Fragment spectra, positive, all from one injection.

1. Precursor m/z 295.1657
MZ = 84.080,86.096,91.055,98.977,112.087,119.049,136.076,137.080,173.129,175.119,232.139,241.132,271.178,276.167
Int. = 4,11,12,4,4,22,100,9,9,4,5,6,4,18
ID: [M+H]+ of C15H22N2O4; probably H-Tyr-Leu-OH, CC(C)CC(NC(=O)C(N)Cc1ccc(O)cc1)C(=O)O or a near isomer. Estimated probability 0.88. RT 2.5 min.
Annotated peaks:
  m/z 241.132 C15H17N2O+
  m/z 173.129 C8H17N2O2+
  m/z 136.076 C8H10NO+
  m/z 119.049 C8H7O+
  m/z 91.055 C7H7+
  m/z 86.096 C5H12N+
Ranked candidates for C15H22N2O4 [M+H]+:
  H-Tyr-Leu-OH, CC(C)CC(NC(=O)C(N)Cc1ccc(O)cc1)C(=O)O, p=0.37
  H-Tyr-Ile-OH, CCC(C)C(NC(=O)C(N)Cc1ccc(O)cc1)C(=O)O, p=0.09
  something else, p=0.54

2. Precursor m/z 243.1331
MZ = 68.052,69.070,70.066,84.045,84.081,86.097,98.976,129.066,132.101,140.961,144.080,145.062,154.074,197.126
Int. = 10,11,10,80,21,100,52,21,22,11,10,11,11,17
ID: Ion C11H19N2O4+, likely [M+H]+ of C11H18N2O4; structure open. Estimated probability 0.77. RT 2.2 min.
Annotated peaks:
  m/z 197.126 C10H17N2O2+
  m/z 144.080 C10H10N+
  m/z 132.101 C6H14NO2+
  m/z 129.066 C5H9N2O2+
  m/z 86.097 C5H12N+
  m/z 84.081 C5H10N+
  m/z 84.045 C4H6NO+
  m/z 70.066 C4H8N+
  m/z 69.070 C5H9+
Ranked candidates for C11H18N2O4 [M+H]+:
  Pyroglutamylleucine, CC(C)CC(NC(=O)C1CCC(=O)N1)C(=O)O, p=0.15
  PyroglutamylIsoleucine, CCC(C)C(NC(=O)C1CCC(=O)N1)C(=O)O, p=0.05
  something else, p=0.80

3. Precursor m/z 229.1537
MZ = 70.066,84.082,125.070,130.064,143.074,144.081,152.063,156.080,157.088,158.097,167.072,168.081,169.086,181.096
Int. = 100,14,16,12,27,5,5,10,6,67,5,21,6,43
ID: Ion C11H21N2O3+, likely [M+H]+ of C11H20N2O3; structure open. A better scan would help confirm this. Estimated probability 0.92. RT 1.9 min.
Annotated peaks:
  m/z 181.096 C9H13N2O2+
  m/z 158.097 C11H12N+
  m/z 144.081 C10H10N+
  m/z 130.064 C9H8N+
  m/z 125.070 C6H9N2O+
  m/z 70.066 C4H8N+

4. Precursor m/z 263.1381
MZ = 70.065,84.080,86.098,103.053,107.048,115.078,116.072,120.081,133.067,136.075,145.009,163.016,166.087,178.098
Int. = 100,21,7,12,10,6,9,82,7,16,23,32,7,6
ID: Tentatively Prolylyphenylalanine, O=C(O)C(Cc1ccccc1)NC(=O)C1CCCN1 or a related isomer (C14H18N2O3, [M+H]+). Estimated probability 0.64. RT 2.4 min.
Annotated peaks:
  m/z 166.087 C9H12NO2+
  m/z 136.075 C8H10NO+
  m/z 120.081 C8H10N+
  m/z 107.048 C7H7O+
  m/z 103.053 C8H7+
  m/z 84.080 C5H10N+
  m/z 70.065 C4H8N+
Ranked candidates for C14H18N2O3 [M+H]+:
  Prolylyphenylalanine, O=C(O)C(Cc1ccccc1)NC(=O)C1CCCN1, p=0.64
  something else, p=0.36

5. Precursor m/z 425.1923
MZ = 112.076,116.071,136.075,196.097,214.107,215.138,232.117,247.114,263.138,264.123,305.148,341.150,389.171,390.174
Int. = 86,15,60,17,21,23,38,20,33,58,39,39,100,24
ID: Ion C20H29N2O8+, likely [M+H]+ of C20H28N2O8; structure open. Estimated probability 0.76. RT 2.3 min.
Annotated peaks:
  m/z 389.171 C20H25N2O6+
  m/z 341.150 C19H21N2O4+
  m/z 305.148 C16H21N2O4+
  m/z 264.123 C14H18NO4+
  m/z 263.138 C14H19N2O3+
  m/z 232.117 C10H18NO5+
  m/z 215.138 C10H19N2O3+
  m/z 214.107 C10H16NO4+
  m/z 196.097 C10H14NO3+
  m/z 136.075 C8H10NO+
  m/z 116.071 C5H10NO2+
  m/z 112.076 C6H10NO+

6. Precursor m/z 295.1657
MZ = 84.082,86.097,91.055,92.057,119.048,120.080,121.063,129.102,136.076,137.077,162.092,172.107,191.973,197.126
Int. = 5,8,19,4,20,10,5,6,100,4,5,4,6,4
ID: [M+H]+ of C15H22N2O4; probably H-Tyr-Leu-OH, CC(C)CC(NC(=O)C(N)Cc1ccc(O)cc1)C(=O)O or a near isomer. Estimated probability 0.88. RT 2.0 min.
Annotated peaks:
  m/z 162.092 C10H12NO+
  m/z 136.076 C8H10NO+
  m/z 129.102 C6H13N2O+
  m/z 120.080 C8H10N+
  m/z 119.048 C8H7O+
  m/z 91.055 C7H7+
  m/z 86.097 C5H12N+
Ranked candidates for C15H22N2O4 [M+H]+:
  H-Tyr-Leu-OH, CC(C)CC(NC(=O)C(N)Cc1ccc(O)cc1)C(=O)O, p=0.38
  H-Tyr-Ile-OH, CCC(C)C(NC(=O)C(N)Cc1ccc(O)cc1)C(=O)O, p=0.09
  something else, p=0.53

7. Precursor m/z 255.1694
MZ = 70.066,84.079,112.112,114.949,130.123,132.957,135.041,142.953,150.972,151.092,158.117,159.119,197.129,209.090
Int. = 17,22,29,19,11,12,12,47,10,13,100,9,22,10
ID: By mass alone: 130.123 C7H16NO+, 112.112 C7H14N+, 70.066 C4H8N+. Often a marker: 70.066 (proline immonium); isomers are possible. No confident formula. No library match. RT 2.1 min.

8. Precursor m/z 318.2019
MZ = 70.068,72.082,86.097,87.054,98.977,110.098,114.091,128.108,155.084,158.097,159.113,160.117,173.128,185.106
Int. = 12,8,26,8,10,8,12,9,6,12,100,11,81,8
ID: Ion C14H28N3O5+, likely [M+H]+ of C14H27N3O5; structure open. A better scan would help confirm this. Estimated probability 0.91. RT 2.0 min.
Annotated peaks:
  m/z 185.106 C12H13N2+
  m/z 173.128 C8H17N2O2+
  m/z 159.113 C7H15N2O2+
  m/z 158.097 C11H12N+
  m/z 128.108 C7H14NO+
  m/z 114.091 C6H12NO+
  m/z 87.054 C3H7N2O+
  m/z 86.097 C5H12N+
  m/z 72.082 C4H10N+
Ranked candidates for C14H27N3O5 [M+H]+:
  Ser-Val-Leu, CC(C)CC(NC(=O)C(NC(=O)C(N)CO)C(C)C)C(=O)O, p=0.07
  Ser-Val-Ile, CCC(C)C(NC(=O)C(NC(=O)C(N)CO)C(C)C)C(=O)O, p=0.05
  something else, p=0.88

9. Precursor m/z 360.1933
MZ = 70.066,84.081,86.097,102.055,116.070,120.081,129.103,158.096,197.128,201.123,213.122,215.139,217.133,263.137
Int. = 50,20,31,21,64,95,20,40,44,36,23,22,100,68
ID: Best ion formula, uncertain: C19H26N3O4+. Estimated probability 0.68. RT 2.3 min.
Annotated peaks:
  m/z 263.137 C14H19N2O3+
  m/z 217.133 C13H17N2O+
  m/z 215.139 C10H19N2O3+
  m/z 213.122 C10H17N2O3+
  m/z 201.123 C9H17N2O3+
  m/z 197.128 C10H17N2O2+
  m/z 158.096 C11H12N+
  m/z 129.103 C6H13N2O+
  m/z 120.081 C8H10N+
  m/z 116.070 C5H10NO2+
  m/z 102.055 C4H8NO2+
  m/z 86.097 C5H12N+
  m/z 84.081 C5H10N+
  m/z 70.066 C4H8N+
Ranked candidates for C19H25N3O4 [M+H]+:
  Pro-Phe-Pro, O=C(NC(Cc1ccccc1)C(=O)N1CCCC1C(=O)O)C1CCCN1, p=0.48
  Phe-Pro-Pro, NC(Cc1ccccc1)C(=O)N1CCCC1C(=O)N1CCCC1C(=O)O, p=0.05
  something else, p=0.47

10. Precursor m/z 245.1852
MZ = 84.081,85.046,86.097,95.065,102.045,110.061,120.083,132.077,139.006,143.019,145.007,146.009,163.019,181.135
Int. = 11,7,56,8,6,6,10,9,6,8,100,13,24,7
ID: Composition C12H25N2O3+; not identified further. A better scan would help confirm this. Some main peaks are unassigned, so the spectrum may be mixed. RT 1.9 min.

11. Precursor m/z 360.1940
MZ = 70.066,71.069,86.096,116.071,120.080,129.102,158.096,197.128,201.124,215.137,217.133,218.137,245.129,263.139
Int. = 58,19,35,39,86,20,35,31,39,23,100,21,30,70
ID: Ion C19H26N3O4+, likely [M+H]+ of C19H25N3O4; structure open. A better scan would help confirm this. Estimated probability 0.77. RT 2.4 min.
Annotated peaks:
  m/z 263.139 C14H19N2O3+
  m/z 245.129 C14H17N2O2+
  m/z 217.133 C13H17N2O+
  m/z 215.137 C10H19N2O3+
  m/z 201.124 C9H17N2O3+
  m/z 197.128 C10H17N2O2+
  m/z 158.096 C11H12N+
  m/z 129.102 C6H13N2O+
  m/z 120.080 C8H10N+
  m/z 116.071 C5H10NO2+
  m/z 86.096 C5H12N+
  m/z 70.066 C4H8N+
Ranked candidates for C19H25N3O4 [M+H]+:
  Phe-Pro-Pro, NC(Cc1ccccc1)C(=O)N1CCCC1C(=O)N1CCCC1C(=O)O, p=0.23
  Pro-Phe-Pro, O=C(NC(Cc1ccccc1)C(=O)N1CCCC1C(=O)O)C1CCCN1, p=0.04
  something else, p=0.73

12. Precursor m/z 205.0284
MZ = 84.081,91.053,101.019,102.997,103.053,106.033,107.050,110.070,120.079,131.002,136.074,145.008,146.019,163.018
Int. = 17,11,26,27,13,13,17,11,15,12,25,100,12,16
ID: Precursor loses C2H2O to 163.018, C2H4O2 to 145.008. No confident formula. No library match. RT 1.8 min.

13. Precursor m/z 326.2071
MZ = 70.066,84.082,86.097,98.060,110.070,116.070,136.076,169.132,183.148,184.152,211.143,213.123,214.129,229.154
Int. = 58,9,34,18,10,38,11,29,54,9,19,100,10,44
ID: Tentatively Ile-Pro-Pro, CCC(C)C(N)C(=O)N1CCCC1C(=O)N1CCCC1C(=O)O or a related isomer (C16H27N3O4, [M+H]+). Likely class: Polypeptides. Estimated probability 0.51. RT 1.9 min.
Annotated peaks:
  m/z 229.154 C11H21N2O3+
  m/z 213.123 C10H17N2O3+
  m/z 211.143 C11H19N2O2+
  m/z 183.148 C10H19N2O+
  m/z 169.132 C9H17N2O+
  m/z 136.076 C8H10NO+
  m/z 116.070 C5H10NO2+
  m/z 110.070 C5H8N3+
  m/z 98.060 C5H8NO+
  m/z 86.097 C5H12N+
  m/z 84.082 C5H10N+
  m/z 70.066 C4H8N+
Ranked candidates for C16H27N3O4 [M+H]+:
  Ile-Pro-Pro, CCC(C)C(N)C(=O)N1CCCC1C(=O)N1CCCC1C(=O)O, p=0.17
  Leu-Pro-Pro, CC(C)CC(N)C(=O)N1CCCC1C(=O)N1CCCC1C(=O)O, p=0.15
  something else, p=0.68

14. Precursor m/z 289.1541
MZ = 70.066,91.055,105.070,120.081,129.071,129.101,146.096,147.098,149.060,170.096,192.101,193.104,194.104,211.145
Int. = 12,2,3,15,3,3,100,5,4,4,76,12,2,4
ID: Ion C16H21N2O3+, likely [M+H]+ of C16H20N2O3; structure open. A better scan would help confirm this. Estimated probability 0.78. RT 2.4 min.
Annotated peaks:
  m/z 192.101 C11H14NO2+
  m/z 170.096 C12H12N+
  m/z 146.096 C10H12N+
  m/z 120.081 C8H10N+
  m/z 70.066 C4H8N+

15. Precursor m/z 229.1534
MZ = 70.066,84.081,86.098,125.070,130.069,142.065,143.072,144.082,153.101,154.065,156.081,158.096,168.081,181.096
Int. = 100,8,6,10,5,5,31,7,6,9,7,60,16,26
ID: Ion C11H21N2O3+, likely [M+H]+ of C11H20N2O3; structure open. Likely class: Carboxylic acids and derivatives. A better scan would help confirm this. Estimated probability 0.88. RT 2.0 min.
Annotated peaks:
  m/z 181.096 C9H13N2O2+
  m/z 158.096 C11H12N+
  m/z 153.101 C8H13N2O+
  m/z 144.082 C10H10N+
  m/z 125.070 C6H9N2O+
  m/z 84.081 C5H10N+
  m/z 70.066 C4H8N+

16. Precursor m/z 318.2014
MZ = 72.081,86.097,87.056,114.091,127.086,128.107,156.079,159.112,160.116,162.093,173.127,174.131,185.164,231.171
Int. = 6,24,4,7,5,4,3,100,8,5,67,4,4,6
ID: Tentatively Ser-Val-Leu, CC(C)CC(NC(=O)C(NC(=O)C(N)CO)C(C)C)C(=O)O or a related isomer (C14H27N3O5, [M+H]+). Estimated probability 0.51. RT 2.2 min.
Annotated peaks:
  m/z 231.171 C11H23N2O3+
  m/z 173.127 C8H17N2O2+
  m/z 159.112 C7H15N2O2+
  m/z 127.086 C6H11N2O+
  m/z 114.091 C6H12NO+
  m/z 87.056 C3H7N2O+
  m/z 86.097 C5H12N+
  m/z 72.081 C4H10N+
Ranked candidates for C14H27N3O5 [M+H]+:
  Ser-Val-Ile, CCC(C)C(NC(=O)C(NC(=O)C(N)CO)C(C)C)C(=O)O, p=0.20
  Ser-Val-Leu, CC(C)CC(NC(=O)C(NC(=O)C(N)CO)C(C)C)C(=O)O, p=0.15
  Ser-Leu-Val, CC(C)CC(NC(=O)C(N)CO)C(=O)NC(C(=O)O)C(C)C, p=0.07
  something else, p=0.58

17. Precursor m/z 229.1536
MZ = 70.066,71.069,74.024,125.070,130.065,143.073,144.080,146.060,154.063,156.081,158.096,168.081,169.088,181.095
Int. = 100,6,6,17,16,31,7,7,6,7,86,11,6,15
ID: Ion C11H21N2O3+, likely [M+H]+ of C11H20N2O3; structure open. A better scan would help confirm this. Estimated probability 0.76. RT 1.9 min.
Annotated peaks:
  m/z 158.096 C11H12N+
  m/z 144.080 C10H10N+
  m/z 130.065 C9H8N+
  m/z 125.070 C6H9N2O+
  m/z 74.024 C2H4NO2+
  m/z 70.066 C4H8N+

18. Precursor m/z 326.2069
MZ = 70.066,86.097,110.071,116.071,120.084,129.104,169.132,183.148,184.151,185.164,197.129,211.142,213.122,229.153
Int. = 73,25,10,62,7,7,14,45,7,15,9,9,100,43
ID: Tentatively Ile-Pro-Pro, CCC(C)C(N)C(=O)N1CCCC1C(=O)N1CCCC1C(=O)O or a related isomer (C16H27N3O4, [M+H]+). Estimated probability 0.51. RT 1.9 min.
Annotated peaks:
  m/z 229.153 C11H21N2O3+
  m/z 213.122 C10H17N2O3+
  m/z 197.129 C10H17N2O2+
  m/z 185.164 C10H21N2O+
  m/z 183.148 C10H19N2O+
  m/z 169.132 C9H17N2O+
  m/z 116.071 C5H10NO2+
  m/z 110.071 C5H8N3+
  m/z 86.097 C5H12N+
  m/z 70.066 C4H8N+
Ranked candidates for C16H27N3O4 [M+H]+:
  Ile-Pro-Pro, CCC(C)C(N)C(=O)N1CCCC1C(=O)N1CCCC1C(=O)O, p=0.17
  Leu-Pro-Pro, CC(C)CC(N)C(=O)N1CCCC1C(=O)N1CCCC1C(=O)O, p=0.15
  something else, p=0.68

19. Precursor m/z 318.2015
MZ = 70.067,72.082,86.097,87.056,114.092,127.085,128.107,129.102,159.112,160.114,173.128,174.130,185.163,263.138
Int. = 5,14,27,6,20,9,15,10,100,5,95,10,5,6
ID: Tentatively Ser-Val-Leu, CC(C)CC(NC(=O)C(NC(=O)C(N)CO)C(C)C)C(=O)O or a related isomer (C14H27N3O5, [M+H]+). Likely class: Carboxylic acids and derivatives. Estimated probability 0.51. RT 2.2 min.
Annotated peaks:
  m/z 173.128 C8H17N2O2+
  m/z 159.112 C7H15N2O2+
  m/z 129.102 C6H13N2O+
  m/z 128.107 C7H14NO+
  m/z 127.085 C6H11N2O+
  m/z 114.092 C6H12NO+
  m/z 87.056 C3H7N2O+
  m/z 86.097 C5H12N+
  m/z 72.082 C4H10N+
Ranked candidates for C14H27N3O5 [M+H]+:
  Ser-Val-Ile, CCC(C)C(NC(=O)C(NC(=O)C(N)CO)C(C)C)C(=O)O, p=0.20
  Ser-Val-Leu, CC(C)CC(NC(=O)C(NC(=O)C(N)CO)C(C)C)C(=O)O, p=0.15
  Ser-Leu-Val, CC(C)CC(NC(=O)C(N)CO)C(=O)NC(C(=O)O)C(C)C, p=0.07
  something else, p=0.58

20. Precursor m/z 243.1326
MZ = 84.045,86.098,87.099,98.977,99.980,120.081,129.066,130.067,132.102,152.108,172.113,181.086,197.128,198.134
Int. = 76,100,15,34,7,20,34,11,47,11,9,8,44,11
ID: Ion C11H19N2O4+, likely [M+H]+ of C11H18N2O4; structure open. Estimated probability 0.80. RT 2.2 min.
Annotated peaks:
  m/z 197.128 C10H17N2O2+
  m/z 181.086 C10H13O3+
  m/z 152.108 C9H14NO+
  m/z 132.102 C6H14NO2+
  m/z 129.066 C5H9N2O2+
  m/z 120.081 C8H10N+
  m/z 84.045 C4H6NO+
Ranked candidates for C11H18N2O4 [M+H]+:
  Pyroglutamylleucine, CC(C)CC(NC(=O)C1CCC(=O)N1)C(=O)O, p=0.14
  PyroglutamylIsoleucine, CCC(C)C(NC(=O)C1CCC(=O)N1)C(=O)O, p=0.04
  something else, p=0.82

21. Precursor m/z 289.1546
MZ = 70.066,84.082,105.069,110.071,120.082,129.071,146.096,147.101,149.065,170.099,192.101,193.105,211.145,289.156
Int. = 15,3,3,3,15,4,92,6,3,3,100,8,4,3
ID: Ion C16H21N2O3+, likely [M+H]+ of C16H20N2O3; structure open. A better scan would help confirm this. Estimated probability 0.76. RT 2.4 min.
Annotated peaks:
  m/z 289.156 C16H21N2O3+ (precursor)
  m/z 192.101 C11H14NO2+
  m/z 146.096 C10H12N+
  m/z 120.082 C8H10N+
  m/z 70.066 C4H8N+

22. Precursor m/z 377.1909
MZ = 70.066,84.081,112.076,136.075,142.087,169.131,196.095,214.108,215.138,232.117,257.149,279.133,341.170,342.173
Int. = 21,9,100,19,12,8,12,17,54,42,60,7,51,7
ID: Ion C16H29N2O8+, likely [M+H]+ of C16H28N2O8; structure open. Estimated probability 0.74. RT 2.1 min.
Annotated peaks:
  m/z 341.170 C16H25N2O6+
  m/z 279.133 C14H19N2O4+
  m/z 257.149 C12H21N2O4+
  m/z 232.117 C10H18NO5+
  m/z 215.138 C10H19N2O3+
  m/z 214.108 C10H16NO4+
  m/z 196.095 C10H14NO3+
  m/z 142.087 C7H12NO2+
  m/z 136.075 C8H10NO+
  m/z 112.076 C6H10NO+
  m/z 84.081 C5H10N+
  m/z 70.066 C4H8N+

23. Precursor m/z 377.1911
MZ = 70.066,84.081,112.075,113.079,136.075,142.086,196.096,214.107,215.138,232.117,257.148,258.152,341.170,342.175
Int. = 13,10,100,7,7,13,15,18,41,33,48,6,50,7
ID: Ion C16H29N2O8+, likely [M+H]+ of C16H28N2O8; structure open. Estimated probability 0.74. RT 2.3 min.
Annotated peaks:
  m/z 341.170 C16H25N2O6+
  m/z 257.148 C12H21N2O4+
  m/z 232.117 C10H18NO5+
  m/z 215.138 C10H19N2O3+
  m/z 214.107 C10H16NO4+
  m/z 196.096 C10H14NO3+
  m/z 142.086 C7H12NO2+
  m/z 136.075 C8H10NO+
  m/z 112.075 C6H10NO+
  m/z 84.081 C5H10N+
  m/z 70.066 C4H8N+

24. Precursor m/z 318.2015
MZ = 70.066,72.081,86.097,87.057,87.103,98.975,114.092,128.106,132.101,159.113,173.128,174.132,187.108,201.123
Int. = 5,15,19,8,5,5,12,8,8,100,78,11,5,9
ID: Tentatively Ser-Val-Leu, CC(C)CC(NC(=O)C(NC(=O)C(N)CO)C(C)C)C(=O)O or a related isomer (C14H27N3O5, [M+H]+). Estimated probability 0.51. RT 2.2 min.
Annotated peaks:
  m/z 201.123 C9H17N2O3+
  m/z 187.108 C8H15N2O3+
  m/z 173.128 C8H17N2O2+
  m/z 159.113 C7H15N2O2+
  m/z 132.101 C6H14NO2+
  m/z 128.106 C7H14NO+
  m/z 114.092 C6H12NO+
  m/z 86.097 C5H12N+
  m/z 72.081 C4H10N+
Ranked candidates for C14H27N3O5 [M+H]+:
  Ser-Val-Ile, CCC(C)C(NC(=O)C(NC(=O)C(N)CO)C(C)C)C(=O)O, p=0.20
  Ser-Val-Leu, CC(C)CC(NC(=O)C(NC(=O)C(N)CO)C(C)C)C(=O)O, p=0.15
  Ser-Leu-Val, CC(C)CC(NC(=O)C(N)CO)C(=O)NC(C(=O)O)C(C)C, p=0.07
  something else, p=0.58

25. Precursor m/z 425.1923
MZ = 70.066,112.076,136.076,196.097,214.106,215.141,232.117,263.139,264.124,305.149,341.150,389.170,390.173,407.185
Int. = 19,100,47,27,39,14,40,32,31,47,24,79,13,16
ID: Ion C20H29N2O8+, likely [M+H]+ of C20H28N2O8; structure open. Estimated probability 0.71. RT 2.4 min.
Annotated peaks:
  m/z 389.170 C20H25N2O6+
  m/z 341.150 C19H21N2O4+
  m/z 305.149 C16H21N2O4+
  m/z 264.124 C14H18NO4+
  m/z 263.139 C14H19N2O3+
  m/z 232.117 C10H18NO5+
  m/z 215.141 C15H19O+
  m/z 214.106 C10H16NO4+
  m/z 196.097 C10H14NO3+
  m/z 136.076 C8H10NO+
  m/z 112.076 C6H10NO+
  m/z 70.066 C4H8N+
Ranked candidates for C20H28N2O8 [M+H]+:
  O=C(O)C(Cc1ccccc1)NC(=O)C1CCCN1CC1(O)OC(CO)C(O)C1O (in silico), p=0.09
  O=C(O)C(Cc1ccccc1)NC(=O)C1CCCN1CC(=O)C(O)C(O)C(O)CO (in silico), p=0.06
  something else, p=0.85

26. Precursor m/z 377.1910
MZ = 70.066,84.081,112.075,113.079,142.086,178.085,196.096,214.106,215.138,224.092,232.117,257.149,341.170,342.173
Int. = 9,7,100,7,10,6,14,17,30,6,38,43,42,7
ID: Ion C16H29N2O8+, likely [M+H]+ of C16H28N2O8; structure open. Estimated probability 0.74. RT 2.3 min.
Annotated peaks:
  m/z 341.170 C16H25N2O6+
  m/z 257.149 C12H21N2O4+
  m/z 232.117 C10H18NO5+
  m/z 215.138 C10H19N2O3+
  m/z 214.106 C10H16NO4+
  m/z 196.096 C10H14NO3+
  m/z 178.085 C10H12NO2+
  m/z 142.086 C7H12NO2+
  m/z 112.075 C6H10NO+
  m/z 84.081 C5H10N+
  m/z 70.066 C4H8N+

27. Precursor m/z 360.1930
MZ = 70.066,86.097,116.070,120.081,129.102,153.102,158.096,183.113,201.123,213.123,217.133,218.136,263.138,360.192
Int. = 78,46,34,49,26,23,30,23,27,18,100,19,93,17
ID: Best ion formula, uncertain: C19H26N3O4+. Estimated probability 0.68. RT 2.4 min.
Annotated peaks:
  m/z 360.192 C19H26N3O4+ (precursor)
  m/z 263.138 C14H19N2O3+
  m/z 217.133 C13H17N2O+
  m/z 213.123 C10H17N2O3+
  m/z 201.123 C9H17N2O3+
  m/z 183.113 C9H15N2O2+
  m/z 158.096 C11H12N+
  m/z 153.102 C8H13N2O+
  m/z 129.102 C6H13N2O+
  m/z 120.081 C8H10N+
  m/z 116.070 C5H10NO2+
  m/z 86.097 C5H12N+
  m/z 70.066 C4H8N+
Ranked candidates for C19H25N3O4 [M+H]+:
  Pro-Phe-Pro, O=C(NC(Cc1ccccc1)C(=O)N1CCCC1C(=O)O)C1CCCN1, p=0.48
  Phe-Pro-Pro, NC(Cc1ccccc1)C(=O)N1CCCC1C(=O)N1CCCC1C(=O)O, p=0.05
  something else, p=0.47

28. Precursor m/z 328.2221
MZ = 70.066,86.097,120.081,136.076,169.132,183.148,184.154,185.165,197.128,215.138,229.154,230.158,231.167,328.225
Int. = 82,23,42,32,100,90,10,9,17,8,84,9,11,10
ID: Tentatively Diprotin B, CC(C)CC(NC(=O)C1CCCN1C(=O)C(N)C(C)C)C(=O)O or a related isomer (C16H29N3O4, [M+H]+). Estimated probability 0.52. RT 2.2 min.
Annotated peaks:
  m/z 328.225 C16H30N3O4+ (precursor)
  m/z 229.154 C11H21N2O3+
  m/z 215.138 C10H19N2O3+
  m/z 197.128 C10H17N2O2+
  m/z 185.165 C10H21N2O+
  m/z 183.148 C10H19N2O+
  m/z 169.132 C9H17N2O+
  m/z 136.076 C8H10NO+
  m/z 120.081 C8H10N+
  m/z 86.097 C5H12N+
  m/z 70.066 C4H8N+
Ranked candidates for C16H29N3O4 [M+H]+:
  Diprotin B, CC(C)CC(NC(=O)C1CCCN1C(=O)C(N)C(C)C)C(=O)O, p=0.29
  CCC(C)C(NC(=O)C1CCCN1C(=O)C(N)C(C)C)C(=O)O, p=0.11
  something else, p=0.60

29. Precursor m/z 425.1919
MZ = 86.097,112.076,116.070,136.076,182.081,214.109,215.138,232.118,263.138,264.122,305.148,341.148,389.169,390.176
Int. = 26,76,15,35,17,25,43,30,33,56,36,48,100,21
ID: Ion C20H29N2O8+, likely [M+H]+ of C20H28N2O8; structure open. Estimated probability 0.77. RT 2.3 min.
Annotated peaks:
  m/z 389.169 C20H25N2O6+
  m/z 341.148 C19H21N2O4+
  m/z 305.148 C16H21N2O4+
  m/z 264.122 C14H18NO4+
  m/z 263.138 C14H19N2O3+
  m/z 232.118 C10H18NO5+
  m/z 215.138 C10H19N2O3+
  m/z 214.109 C10H16NO4+
  m/z 182.081 C9H12NO3+
  m/z 136.076 C8H10NO+
  m/z 116.070 C5H10NO2+
  m/z 112.076 C6H10NO+
  m/z 86.097 C5H12N+

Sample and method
Mass spectrometer: impact
Preparation in this study: Cultures disrupted, extracted with 1:1 ethyl acetate/methanol, dried, resuspended in methanol with glycocholic acid; Bruker Maxis II qTOF, C18 column, 9 min water-acetonitrile gradient, positive ESI data-dependent MS/MS.
Sample: setting: static 24-well plate, 37 C; run type: medium control; medium: Cordwell artificial sputum medium; time: 72 h
Project: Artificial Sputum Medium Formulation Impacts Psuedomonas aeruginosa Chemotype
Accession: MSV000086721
